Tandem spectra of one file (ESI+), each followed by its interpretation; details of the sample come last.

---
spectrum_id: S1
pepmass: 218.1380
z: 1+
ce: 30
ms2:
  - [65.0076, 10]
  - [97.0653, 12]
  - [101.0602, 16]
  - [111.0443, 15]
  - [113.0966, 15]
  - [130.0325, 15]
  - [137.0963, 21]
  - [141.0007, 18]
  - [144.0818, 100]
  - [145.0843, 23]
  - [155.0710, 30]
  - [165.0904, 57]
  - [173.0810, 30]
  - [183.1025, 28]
Likely formula C10H16O4 ([M+NH4]+, ion C10H20NO4+). Retention time: 6.0 min.

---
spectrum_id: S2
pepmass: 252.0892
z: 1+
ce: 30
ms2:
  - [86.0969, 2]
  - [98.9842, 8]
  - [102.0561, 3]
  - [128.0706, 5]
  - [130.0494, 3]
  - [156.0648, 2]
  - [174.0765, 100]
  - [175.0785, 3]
Formula candidates: C9H18NO5S+ 0.75. Top candidate: [M+H]+ of C9H17NO5S. Assuming C9H18NO5S+: fragment formulas: 174.0765 C7H12NO4+, 128.0706 C6H10NO2+. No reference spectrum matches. Retention time: 6.0 min.

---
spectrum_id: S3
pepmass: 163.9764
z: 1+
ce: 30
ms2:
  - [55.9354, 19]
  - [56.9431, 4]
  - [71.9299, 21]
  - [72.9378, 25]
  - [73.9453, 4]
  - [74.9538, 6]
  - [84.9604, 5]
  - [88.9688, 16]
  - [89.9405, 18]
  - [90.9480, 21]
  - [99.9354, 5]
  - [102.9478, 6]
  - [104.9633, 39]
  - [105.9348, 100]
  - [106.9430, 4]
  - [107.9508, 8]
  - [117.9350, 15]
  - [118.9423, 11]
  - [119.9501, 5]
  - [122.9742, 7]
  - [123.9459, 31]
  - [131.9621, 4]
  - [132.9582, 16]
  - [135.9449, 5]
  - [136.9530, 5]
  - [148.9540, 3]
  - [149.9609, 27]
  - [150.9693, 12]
Likely inorganic or metal-containing ion. Estimated probability 0.80. Retention time: 6.0 min.

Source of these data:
Sample origin: Homo sapiens
Mass spectrometer: Agilent 6545 QTOF
Material: breast cancer cells
Extract: 80% methanol
Strain: MDA-MB-231
Genotype: control (empty vector)
Sample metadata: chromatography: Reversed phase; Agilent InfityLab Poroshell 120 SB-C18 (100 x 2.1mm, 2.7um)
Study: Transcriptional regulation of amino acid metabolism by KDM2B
